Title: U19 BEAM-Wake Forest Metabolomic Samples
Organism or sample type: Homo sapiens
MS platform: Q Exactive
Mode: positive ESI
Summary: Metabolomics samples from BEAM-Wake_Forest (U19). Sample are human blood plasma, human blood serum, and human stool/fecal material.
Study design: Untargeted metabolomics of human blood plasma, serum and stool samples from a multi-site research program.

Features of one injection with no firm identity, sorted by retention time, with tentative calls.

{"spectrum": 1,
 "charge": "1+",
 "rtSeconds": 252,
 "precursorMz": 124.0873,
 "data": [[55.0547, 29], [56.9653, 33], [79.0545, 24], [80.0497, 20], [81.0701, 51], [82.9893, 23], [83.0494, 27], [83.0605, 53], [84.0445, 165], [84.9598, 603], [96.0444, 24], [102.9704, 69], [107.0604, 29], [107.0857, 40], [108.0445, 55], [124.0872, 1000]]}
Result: Tentative composition C6H10N3+. The call may need more than this one scan.

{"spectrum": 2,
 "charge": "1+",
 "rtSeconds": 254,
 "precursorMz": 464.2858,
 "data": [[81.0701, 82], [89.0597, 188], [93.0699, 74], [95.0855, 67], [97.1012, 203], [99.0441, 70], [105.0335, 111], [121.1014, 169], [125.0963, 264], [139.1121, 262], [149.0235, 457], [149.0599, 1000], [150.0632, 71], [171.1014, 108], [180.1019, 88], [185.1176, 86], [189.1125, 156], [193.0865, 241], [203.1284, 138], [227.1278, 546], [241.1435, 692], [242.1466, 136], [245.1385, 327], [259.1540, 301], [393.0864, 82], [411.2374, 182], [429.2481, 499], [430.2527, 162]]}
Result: Tentative composition C22H42NO9+.
Peak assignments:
- 81.0701 = C6H9+
- 89.0597 = C4H9O2+
- 93.0699 = C7H9+
- 95.0855 = C7H11+
- 97.1012 = C7H13+
- 99.0441 = C5H7O2+
- 105.0335 = C7H5O+
- 121.1014 = C9H13+
- 125.0963 = C8H13O+
- 139.1121 = C9H15O+
- 149.0235 = C8H5O3+
- 149.0599 = C9H9O2+
- 171.1014 = C9H15O3+
- 180.1019 = C10H14NO2+
- 185.1176 = C10H17O3+
- 189.1125 = C9H17O4+
- 193.0865 = C11H13O3+
- 203.1284 = C10H19O4+
- 227.1278 = C12H19O4+
- 241.1435 = C13H21O4+
- 245.1385 = C12H21O5+
- 259.1540 = C13H23O5+
- 411.2374 = C22H35O7+ (2 H2O + NH3 lost)
- 429.2481 = C22H37O8+ (H2O + NH3 lost)

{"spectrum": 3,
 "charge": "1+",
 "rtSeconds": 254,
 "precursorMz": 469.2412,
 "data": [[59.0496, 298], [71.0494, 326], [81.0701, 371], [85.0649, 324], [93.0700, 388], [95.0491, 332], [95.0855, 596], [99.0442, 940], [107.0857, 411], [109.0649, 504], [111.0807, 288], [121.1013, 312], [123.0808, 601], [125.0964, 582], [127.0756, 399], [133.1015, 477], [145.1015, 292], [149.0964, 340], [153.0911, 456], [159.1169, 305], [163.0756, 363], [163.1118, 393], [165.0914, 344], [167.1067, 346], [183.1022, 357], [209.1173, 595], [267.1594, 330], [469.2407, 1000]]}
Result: Likely formula C22H38O9 ([M+Na]+, ion C22H38NaO9+). This scan alone may not settle the call. Confidence 0.89.
Peak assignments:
- 59.0496 = C3H7O+
- 71.0494 = C4H7O+
- 81.0701 = C6H9+
- 85.0649 = C5H9O+
- 93.0700 = C7H9+
- 95.0491 = C6H7O+
- 95.0855 = C7H11+
- 99.0442 = C5H7O2+
- 107.0857 = C8H11+
- 109.0649 = C7H9O+
- 111.0807 = C7H11O+
- 121.1013 = C9H13+
- 125.0964 = C8H13O+
- 127.0756 = C7H11O2+
- 133.1015 = C10H13+
- 145.1015 = C11H13+
- 149.0964 = C10H13O+
- 153.0911 = C9H13O2+
- 159.1169 = C12H15+
- 163.0756 = C10H11O2+
- 163.1118 = C11H15O+
- 165.0914 = C10H13O2+
- 167.1067 = C10H15O2+
- 183.1022 = C10H15O3+
- 209.1173 = C12H17O3+
- 267.1594 = C15H23O4+
- 469.2407 = precursor

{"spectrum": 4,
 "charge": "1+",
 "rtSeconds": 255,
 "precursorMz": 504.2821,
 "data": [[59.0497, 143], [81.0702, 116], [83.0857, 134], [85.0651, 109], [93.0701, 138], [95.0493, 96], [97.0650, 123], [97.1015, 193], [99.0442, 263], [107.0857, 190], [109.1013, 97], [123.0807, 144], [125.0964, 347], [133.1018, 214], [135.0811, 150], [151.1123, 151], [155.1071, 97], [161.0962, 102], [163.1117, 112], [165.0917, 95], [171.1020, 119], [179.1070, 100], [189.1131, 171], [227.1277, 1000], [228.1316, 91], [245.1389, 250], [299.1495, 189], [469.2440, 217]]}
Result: Low-mass fragments fit 171.1020 C9H15O3+, 165.0917 C10H13O2+, 163.1117 C11H15O+, 155.1071 C9H15O2+, 151.1123 C10H15O+, 135.0811 C9H11O+, 133.1018 C10H13+, 125.0964 C8H13O+, 109.1013 C8H13+, 107.0857 C8H11+, 99.0442 C5H7O2+, 97.1015 C7H13+, 97.0650 C6H9O+, 95.0493 C6H7O+, 93.0701 C7H9+, 85.0651 C5H9O+, 83.0857 C6H11+, 81.0702 C6H9+, 59.0497 C3H7O+. Formula: undetermined. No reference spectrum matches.

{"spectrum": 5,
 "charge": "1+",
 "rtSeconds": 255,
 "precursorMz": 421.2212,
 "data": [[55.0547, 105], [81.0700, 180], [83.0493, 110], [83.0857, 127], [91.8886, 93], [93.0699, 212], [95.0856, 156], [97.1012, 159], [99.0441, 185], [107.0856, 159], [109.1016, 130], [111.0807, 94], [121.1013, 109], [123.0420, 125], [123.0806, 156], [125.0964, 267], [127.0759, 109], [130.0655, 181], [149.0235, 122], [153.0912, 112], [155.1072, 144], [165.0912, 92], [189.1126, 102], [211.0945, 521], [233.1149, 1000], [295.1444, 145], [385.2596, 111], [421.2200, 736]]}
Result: Likely formula C21H34O7 ([M+Na]+, ion C21H34NaO7+). Confidence 0.89.
Peak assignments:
- 55.0547 = C4H7+
- 81.0700 = C6H9+
- 83.0493 = C5H7O+
- 83.0857 = C6H11+
- 93.0699 = C7H9+
- 95.0856 = C7H11+
- 97.1012 = C7H13+
- 99.0441 = C5H7O2+
- 107.0856 = C8H11+
- 109.1016 = C8H13+
- 111.0807 = C7H11O+
- 121.1013 = C9H13+
- 123.0420 = C5H8NaO2+
- 125.0964 = C8H13O+
- 127.0759 = C7H11O2+
- 149.0235 = C8H5O3+
- 153.0912 = C9H13O2+
- 155.1072 = C9H15O2+
- 165.0912 = C10H13O2+
- 189.1126 = C9H17O4+
- 211.0945 = C9H16NaO4+
- 233.1149 = C12H18NaO3+ (C9H16O4 lost)
- 421.2200 = precursor

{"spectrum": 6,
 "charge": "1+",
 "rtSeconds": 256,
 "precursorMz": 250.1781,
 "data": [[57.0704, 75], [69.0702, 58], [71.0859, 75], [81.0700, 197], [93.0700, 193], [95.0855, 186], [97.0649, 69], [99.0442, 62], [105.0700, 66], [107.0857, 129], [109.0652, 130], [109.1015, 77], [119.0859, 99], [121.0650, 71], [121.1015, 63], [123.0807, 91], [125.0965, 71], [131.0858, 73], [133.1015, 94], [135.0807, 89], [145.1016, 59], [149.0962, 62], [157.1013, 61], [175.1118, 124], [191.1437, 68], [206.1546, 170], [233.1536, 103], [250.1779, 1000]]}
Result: Tentatively 13-aminotridec-8-enoic acid, NCCCCC=CCCCCCCC(=O)O or a related isomer (C13H25NO2, [M+Na]+). Class: Fatty Acyls. This ion alone may not settle the call. Confidence 0.61.
Peak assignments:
- 57.0704 = C4H9+ (C9H16NNaO2 lost)
- 69.0702 = C5H9+ (C8H16NNaO2 lost)
- 71.0859 = C5H11+ (C8H14NNaO2 lost)
- 81.0700 = C6H9+ (C7H16NNaO2 lost)
- 93.0700 = C7H9+ (C6H16NNaO2 lost)
- 95.0855 = C7H11+ (C6H14NNaO2 lost)
- 97.0649 = C6H9O+ (C7H16NNaO lost)
- 99.0442 = C5H7O2+ (C8H18NNa lost)
- 105.0700 = C8H9+ (C5H16NNaO2 lost)
- 107.0857 = C8H11+ (C5H14NNaO2 lost)
- 109.0652 = C7H9O+ (C6H16NNaO lost)
- 109.1015 = C8H13+ (C5H12NNaO2 lost)
- 119.0859 = C9H11+ (C4H14NNaO2 lost)
- 121.0650 = C8H9O+ (C5H16NNaO lost)
- 121.1015 = C9H13+ (C4H12NNaO2 lost)
- 125.0965 = C8H13O+ (C5H12NNaO lost)
- 131.0858 = C10H11+ (C3H14NNaO2 lost)
- 133.1015 = C10H13+ (C3H12NNaO2 lost)
- 135.0807 = C9H11O+ (C4H14NNaO lost)
- 145.1016 = C11H13+ (C2H12NNaO2 lost)
- 149.0962 = C10H13O+ (C3H12NNaO lost)
- 191.1437 = C13H19O+ (H6NNaO lost)
- 250.1779 = precursor

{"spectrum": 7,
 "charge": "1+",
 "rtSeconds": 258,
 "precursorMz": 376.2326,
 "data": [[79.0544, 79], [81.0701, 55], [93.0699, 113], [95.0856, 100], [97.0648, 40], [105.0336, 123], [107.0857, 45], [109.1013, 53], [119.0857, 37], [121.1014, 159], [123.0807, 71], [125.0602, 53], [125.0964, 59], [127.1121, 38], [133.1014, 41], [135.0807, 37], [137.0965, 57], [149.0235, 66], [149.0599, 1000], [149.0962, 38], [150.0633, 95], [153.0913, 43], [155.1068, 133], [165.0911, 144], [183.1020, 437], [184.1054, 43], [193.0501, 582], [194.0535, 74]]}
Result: Tentative composition C18H34NO7+. This scan alone may not settle the call. Confidence 0.74.
Peak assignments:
- 79.0544 = C6H7+
- 81.0701 = C6H9+
- 93.0699 = C7H9+
- 95.0856 = C7H11+
- 105.0336 = C7H5O+
- 107.0857 = C8H11+
- 109.1013 = C8H13+
- 121.1014 = C9H13+
- 125.0602 = C7H9O2+
- 125.0964 = C8H13O+
- 133.1014 = C10H13+
- 137.0965 = C9H13O+
- 149.0235 = C8H5O3+
- 149.0599 = C9H9O2+
- 153.0913 = C9H13O2+
- 155.1068 = C9H15O2+
- 165.0911 = C10H13O2+
- 183.1020 = C10H15O3+ (C8H19NO4 lost)
- 193.0501 = C10H9O4+ (C8H25NO3 lost)

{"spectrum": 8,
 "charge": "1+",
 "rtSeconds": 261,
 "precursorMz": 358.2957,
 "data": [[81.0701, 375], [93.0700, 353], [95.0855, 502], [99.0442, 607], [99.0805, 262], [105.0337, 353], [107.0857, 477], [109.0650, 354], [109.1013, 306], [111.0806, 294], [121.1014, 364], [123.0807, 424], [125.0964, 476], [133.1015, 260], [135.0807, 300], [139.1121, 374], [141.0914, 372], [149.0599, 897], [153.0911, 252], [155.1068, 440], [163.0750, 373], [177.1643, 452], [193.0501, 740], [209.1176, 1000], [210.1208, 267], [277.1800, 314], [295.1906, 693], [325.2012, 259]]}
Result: The ion is C20H40NO4+. This scan alone may not settle the call. Confidence 0.93.
Peak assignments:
- 81.0701 = C6H9+
- 93.0700 = C7H9+
- 95.0855 = C7H11+
- 99.0442 = C5H7O2+
- 99.0805 = C6H11O+
- 105.0337 = C7H5O+
- 107.0857 = C8H11+
- 109.0650 = C7H9O+
- 109.1013 = C8H13+
- 111.0806 = C7H11O+
- 121.1014 = C9H13+
- 125.0964 = C8H13O+
- 133.1015 = C10H13+
- 135.0807 = C9H11O+
- 139.1121 = C9H15O+
- 141.0914 = C8H13O2+
- 149.0599 = C9H9O2+
- 153.0911 = C9H13O2+
- 155.1068 = C9H15O2+
- 163.0750 = C10H11O2+ (C10H29NO2 lost)
- 177.1643 = C13H21+ (C7H19NO4 lost)

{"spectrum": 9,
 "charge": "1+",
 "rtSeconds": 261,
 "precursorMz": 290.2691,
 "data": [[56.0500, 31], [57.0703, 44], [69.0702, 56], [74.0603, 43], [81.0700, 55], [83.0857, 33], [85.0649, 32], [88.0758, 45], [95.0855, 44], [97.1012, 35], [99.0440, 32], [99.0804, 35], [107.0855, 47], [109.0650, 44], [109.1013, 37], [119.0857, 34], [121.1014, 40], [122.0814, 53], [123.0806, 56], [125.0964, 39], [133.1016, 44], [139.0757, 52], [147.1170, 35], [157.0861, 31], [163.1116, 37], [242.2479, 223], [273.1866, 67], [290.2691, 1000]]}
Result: The ion is C16H36NO3+. This scan alone may not settle the call. Confidence 0.96.
Peak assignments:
- 56.0500 = C3H6N+
- 57.0703 = C4H9+
- 69.0702 = C5H9+
- 74.0603 = C3H8NO+
- 81.0700 = C6H9+
- 83.0857 = C6H11+
- 85.0649 = C5H9O+
- 88.0758 = C4H10NO+
- 95.0855 = C7H11+ (C9H25NO3 lost)
- 97.1012 = C7H13+ (C9H23NO3 lost)
- 99.0440 = C5H7O2+ (C11H29NO lost)
- 99.0804 = C6H11O+ (C10H25NO2 lost)
- 107.0855 = C8H11+ (C8H25NO3 lost)
- 109.0650 = C7H9O+ (C9H27NO2 lost)
- 109.1013 = C8H13+ (C8H23NO3 lost)
- 119.0857 = C9H11+ (C7H25NO3 lost)
- 121.1014 = C9H13+ (C7H23NO3 lost)
- 122.0814 = C4H12NO3+ (C12H24 lost)
- 125.0964 = C8H13O+ (C8H23NO2 lost)
- 133.1016 = C10H13+ (C6H23NO3 lost)
- 147.1170 = C11H15+ (C5H21NO3 lost)
- 242.2479 = C15H32NO+ (CH4O2 lost)
- 290.2691 = precursor
Structure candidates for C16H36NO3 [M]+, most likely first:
- dodecyl-hydroxy-bis(2-hydroxyethyl)azanium, CCCCCCCCCCCC[N+](O)(CCO)CCO 30%
- something else 70%

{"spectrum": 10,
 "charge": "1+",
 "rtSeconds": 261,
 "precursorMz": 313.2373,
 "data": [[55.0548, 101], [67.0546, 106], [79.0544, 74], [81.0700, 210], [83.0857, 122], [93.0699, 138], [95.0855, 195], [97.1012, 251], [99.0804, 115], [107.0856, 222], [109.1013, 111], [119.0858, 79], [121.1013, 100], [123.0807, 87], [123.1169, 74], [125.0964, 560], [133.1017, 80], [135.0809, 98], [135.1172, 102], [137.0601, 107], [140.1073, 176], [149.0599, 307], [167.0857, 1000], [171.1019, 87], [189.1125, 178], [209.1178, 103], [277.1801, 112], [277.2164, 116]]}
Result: The ion is C18H33O4+. Confidence 1.00.
Peak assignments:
- 55.0548 = C4H7+
- 67.0546 = C5H7+
- 79.0544 = C6H7+
- 81.0700 = C6H9+
- 83.0857 = C6H11+
- 93.0699 = C7H9+
- 95.0855 = C7H11+
- 97.1012 = C7H13+
- 99.0804 = C6H11O+
- 107.0856 = C8H11+
- 109.1013 = C8H13+
- 119.0858 = C9H11+ (C9H22O4 lost)
- 121.1013 = C9H13+ (C9H20O4 lost)
- 123.1169 = C9H15+ (C9H18O4 lost)
- 125.0964 = C8H13O+ (C10H20O3 lost)
- 133.1017 = C10H13+ (C8H20O4 lost)
- 135.0809 = C9H11O+ (C9H22O3 lost)
- 135.1172 = C10H15+ (C8H18O4 lost)
- 137.0601 = C8H9O2+ (C10H24O2 lost)
- 149.0599 = C9H9O2+ (C9H24O2 lost)
- 171.1019 = C9H15O3+ (C9H18O lost)
- 189.1125 = C9H17O4+ (C9H16 lost)
- 277.2164 = C18H29O2+ (2 H2O lost)

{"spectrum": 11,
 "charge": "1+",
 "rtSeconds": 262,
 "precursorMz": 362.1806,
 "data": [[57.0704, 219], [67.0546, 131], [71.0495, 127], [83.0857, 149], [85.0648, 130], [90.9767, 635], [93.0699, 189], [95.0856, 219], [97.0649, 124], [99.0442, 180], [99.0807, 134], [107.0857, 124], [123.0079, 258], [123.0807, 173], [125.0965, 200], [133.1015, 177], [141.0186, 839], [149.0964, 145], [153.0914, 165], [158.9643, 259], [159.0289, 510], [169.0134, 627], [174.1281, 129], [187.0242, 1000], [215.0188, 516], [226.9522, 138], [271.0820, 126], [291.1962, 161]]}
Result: Low-mass fragments fit 174.1281 C12H16N+, 159.0289 C6H7O5+, 153.0914 C9H13O2+, 149.0964 C10H13O+, 141.0186 C6H5O4+, 133.1015 C10H13+, 125.0965 C8H13O+, 107.0857 C8H11+, 99.0807 C6H11O+, 99.0442 C5H7O2+, 97.0649 C6H9O+, 95.0856 C7H11+, 93.0699 C7H9+, 85.0648 C5H9O+, 83.0857 C6H11+, 71.0495 C4H7O+, 67.0546 C5H7+, 57.0704 C4H9+. Formula: undetermined. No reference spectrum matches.

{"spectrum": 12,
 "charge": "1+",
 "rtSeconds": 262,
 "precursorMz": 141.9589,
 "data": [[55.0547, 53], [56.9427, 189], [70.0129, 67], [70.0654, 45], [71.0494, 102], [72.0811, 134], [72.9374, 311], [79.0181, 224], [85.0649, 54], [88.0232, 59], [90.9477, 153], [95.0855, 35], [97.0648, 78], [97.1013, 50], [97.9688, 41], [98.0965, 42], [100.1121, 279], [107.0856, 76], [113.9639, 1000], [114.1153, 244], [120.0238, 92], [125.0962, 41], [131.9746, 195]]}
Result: Likely iron adduct ion: FeC3H4NO2+. Confidence 0.97.

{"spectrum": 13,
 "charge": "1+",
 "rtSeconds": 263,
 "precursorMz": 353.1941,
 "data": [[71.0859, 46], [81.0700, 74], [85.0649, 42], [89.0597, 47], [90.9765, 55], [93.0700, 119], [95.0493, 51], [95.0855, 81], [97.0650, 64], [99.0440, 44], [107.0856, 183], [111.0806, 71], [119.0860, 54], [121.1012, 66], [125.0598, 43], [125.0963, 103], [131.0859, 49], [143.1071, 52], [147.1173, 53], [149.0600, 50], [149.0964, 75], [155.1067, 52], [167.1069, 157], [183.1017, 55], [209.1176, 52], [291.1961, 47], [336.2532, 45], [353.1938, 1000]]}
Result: Tentative composition C17H30NaO6+. This ion alone may not settle the call. Confidence 0.77.
Peak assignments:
- 71.0859 = C5H11+
- 81.0700 = C6H9+
- 85.0649 = C5H9O+
- 89.0597 = C4H9O2+
- 93.0700 = C7H9+
- 95.0493 = C6H7O+
- 95.0855 = C7H11+
- 97.0650 = C6H9O+
- 99.0440 = C5H7O2+
- 107.0856 = C8H11+
- 111.0806 = C7H11O+
- 119.0860 = C9H11+
- 121.1012 = C9H13+
- 125.0598 = C7H9O2+
- 125.0963 = C8H13O+
- 131.0859 = C10H11+
- 143.1071 = C8H15O2+
- 147.1173 = C11H15+
- 149.0600 = C9H9O2+
- 149.0964 = C10H13O+
- 155.1067 = C9H15O2+ (C8H15NaO4 lost)
- 167.1069 = C10H15O2+ (C7H15NaO4 lost)
- 183.1017 = C10H15O3+ (C7H15NaO3 lost)
- 209.1176 = C12H17O3+ (C5H13NaO3 lost)
- 353.1938 = precursor

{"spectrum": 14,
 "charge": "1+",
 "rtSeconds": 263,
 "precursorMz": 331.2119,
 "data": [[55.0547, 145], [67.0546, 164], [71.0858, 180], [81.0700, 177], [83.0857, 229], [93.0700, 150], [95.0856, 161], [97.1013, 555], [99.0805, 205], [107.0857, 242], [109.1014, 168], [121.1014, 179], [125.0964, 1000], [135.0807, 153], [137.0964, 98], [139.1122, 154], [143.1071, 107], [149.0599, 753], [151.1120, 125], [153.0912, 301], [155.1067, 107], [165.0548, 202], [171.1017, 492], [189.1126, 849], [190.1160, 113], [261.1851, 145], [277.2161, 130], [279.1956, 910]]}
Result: Likely formula C17H30O6 ([M+H]+, ion C17H31O6+). Confidence 0.72.
Peak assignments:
- 55.0547 = C4H7+
- 67.0546 = C5H7+
- 71.0858 = C5H11+
- 81.0700 = C6H9+
- 83.0857 = C6H11+
- 93.0700 = C7H9+
- 95.0856 = C7H11+
- 97.1013 = C7H13+
- 99.0805 = C6H11O+
- 107.0857 = C8H11+
- 109.1014 = C8H13+
- 121.1014 = C9H13+
- 125.0964 = C8H13O+
- 135.0807 = C9H11O+ (C8H20O5 lost)
- 137.0964 = C9H13O+ (C8H18O5 lost)
- 139.1122 = C9H15O+ (C8H16O5 lost)
- 143.1071 = C8H15O2+ (C9H16O4 lost)
- 149.0599 = C9H9O2+ (C8H22O4 lost)
- 151.1120 = C10H15O+ (C7H16O5 lost)
- 153.0912 = C9H13O2+ (C8H18O4 lost)
- 155.1067 = C9H15O2+ (C8H16O4 lost)
- 165.0548 = C9H9O3+ (C8H22O3 lost)
- 171.1017 = C9H15O3+ (C8H16O3 lost)
- 189.1126 = C9H17O4+ (C8H14O2 lost)

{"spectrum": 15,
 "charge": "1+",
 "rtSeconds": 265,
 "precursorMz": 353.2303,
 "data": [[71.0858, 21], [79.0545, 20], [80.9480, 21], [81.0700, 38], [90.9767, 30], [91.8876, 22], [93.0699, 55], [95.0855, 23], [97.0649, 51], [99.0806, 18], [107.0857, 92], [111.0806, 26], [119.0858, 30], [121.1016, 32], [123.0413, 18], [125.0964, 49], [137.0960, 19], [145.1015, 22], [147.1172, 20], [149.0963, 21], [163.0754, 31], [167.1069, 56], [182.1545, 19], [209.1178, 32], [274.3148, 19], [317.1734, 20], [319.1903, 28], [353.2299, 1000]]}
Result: Tentatively the lipid FA 18:1;O3 (C18H34O5, [M+Na]+). This scan alone may not settle the call. Confidence 0.54.
Peak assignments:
- 71.0858 = C5H11+
- 79.0545 = C6H7+
- 81.0700 = C6H9+
- 93.0699 = C7H9+
- 95.0855 = C7H11+
- 97.0649 = C6H9O+
- 99.0806 = C6H11O+
- 107.0857 = C8H11+
- 111.0806 = C7H11O+
- 119.0858 = C9H11+
- 121.1016 = C9H13+
- 123.0413 = C5H8NaO2+
- 125.0964 = C8H13O+
- 137.0960 = C9H13O+
- 145.1015 = C11H13+
- 147.1172 = C11H15+
- 149.0963 = C10H13O+
- 163.0754 = C10H11O2+ (C8H23NaO3 lost)
- 167.1069 = C10H15O2+ (C8H19NaO3 lost)
- 353.2299 = precursor

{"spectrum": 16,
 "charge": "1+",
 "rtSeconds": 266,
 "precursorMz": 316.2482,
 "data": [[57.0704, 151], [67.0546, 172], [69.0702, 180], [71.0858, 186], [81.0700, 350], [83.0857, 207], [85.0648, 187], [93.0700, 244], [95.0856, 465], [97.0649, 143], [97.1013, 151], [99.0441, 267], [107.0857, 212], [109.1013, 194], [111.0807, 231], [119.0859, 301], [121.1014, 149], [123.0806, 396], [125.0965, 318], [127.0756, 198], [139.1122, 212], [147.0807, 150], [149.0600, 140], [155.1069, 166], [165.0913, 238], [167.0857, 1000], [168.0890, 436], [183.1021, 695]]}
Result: Likely formula C17H30O4 ([M+NH4]+, ion C17H34NO4+). Confidence 0.89.
Peak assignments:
- 57.0704 = C4H9+
- 67.0546 = C5H7+
- 69.0702 = C5H9+
- 71.0858 = C5H11+
- 81.0700 = C6H9+
- 83.0857 = C6H11+
- 85.0648 = C5H9O+
- 93.0700 = C7H9+
- 95.0856 = C7H11+
- 97.0649 = C6H9O+
- 97.1013 = C7H13+
- 99.0441 = C5H7O2+
- 107.0857 = C8H11+
- 109.1013 = C8H13+
- 111.0807 = C7H11O+
- 119.0859 = C9H11+ (C8H23NO4 lost)
- 121.1014 = C9H13+ (C8H21NO4 lost)
- 125.0965 = C8H13O+ (C9H21NO3 lost)
- 127.0756 = C7H11O2+ (C10H23NO2 lost)
- 139.1122 = C9H15O+ (C8H19NO3 lost)
- 147.0807 = C10H11O+ (C7H23NO3 lost)
- 149.0600 = C9H9O2+ (C8H25NO2 lost)
- 155.1069 = C9H15O2+ (C8H19NO2 lost)
- 165.0913 = C10H13O2+ (C7H21NO2 lost)

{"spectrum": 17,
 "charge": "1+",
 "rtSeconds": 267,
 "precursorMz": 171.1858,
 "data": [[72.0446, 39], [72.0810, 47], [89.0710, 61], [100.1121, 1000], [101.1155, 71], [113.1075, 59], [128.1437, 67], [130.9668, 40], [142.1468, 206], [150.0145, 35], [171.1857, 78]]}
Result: Likely formula C10H22N2 ([M+H]+, ion C10H23N2+). Confidence 0.87.
Peak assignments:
- 72.0810 = C4H10N+ (C6H13N lost)
- 100.1121 = C6H14N+ (C4H9N lost)
- 113.1075 = C6H13N2+ (C4H10 lost)
- 128.1437 = C8H18N+ (C2H5N lost)
- 171.1857 = precursor
Structure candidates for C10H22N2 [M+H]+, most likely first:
- N,N,N',N'-tetraethylethene-1,2-diamine, CCN(C=CN(CC)CC)CC 17%
- something else 83%

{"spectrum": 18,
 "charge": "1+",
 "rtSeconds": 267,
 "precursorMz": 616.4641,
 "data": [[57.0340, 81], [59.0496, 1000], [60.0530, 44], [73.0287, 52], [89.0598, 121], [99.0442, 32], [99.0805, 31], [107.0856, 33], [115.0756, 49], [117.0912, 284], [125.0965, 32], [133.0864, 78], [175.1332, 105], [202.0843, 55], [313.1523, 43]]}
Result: Likely PPG (10), CC(O)COC(C)COC(C)COC(C)COC(C)COC(C)COC(C)COC(C)COC(C)COC(C)CO (C30H62O11, [M+NH4]+). Class: Organooxygen compounds. Confidence 0.77.
Peak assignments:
- 57.0340 = C3H5O+
- 59.0496 = C3H7O+
- 73.0287 = C3H5O2+
- 89.0598 = C4H9O2+ from *COC(C)CO
- 115.0756 = C6H11O2+
- 117.0912 = C6H13O2+
- 133.0864 = C6H13O3+
- 175.1332 = C9H19O3+
Structure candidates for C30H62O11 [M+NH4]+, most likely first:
- PPG (10), CC(O)COC(C)COC(C)COC(C)COC(C)COC(C)COC(C)COC(C)COC(C)COC(C)CO 77%
- CC(O)COC(C)COC(C)COC(C)COC(C)COCC(C)OCC(C)OCC(C)OCC(C)OCC(C)O 6%
- something else 17%

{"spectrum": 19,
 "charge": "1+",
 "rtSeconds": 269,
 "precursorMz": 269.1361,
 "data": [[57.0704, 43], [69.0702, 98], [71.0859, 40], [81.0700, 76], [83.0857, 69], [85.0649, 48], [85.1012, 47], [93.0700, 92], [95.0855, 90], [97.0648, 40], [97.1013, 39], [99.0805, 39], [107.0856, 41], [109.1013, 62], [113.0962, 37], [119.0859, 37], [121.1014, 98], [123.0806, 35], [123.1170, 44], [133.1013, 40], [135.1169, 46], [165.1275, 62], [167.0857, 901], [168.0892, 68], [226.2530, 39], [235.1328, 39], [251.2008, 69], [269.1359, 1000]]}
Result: Tentative composition C12H22NaO5+.
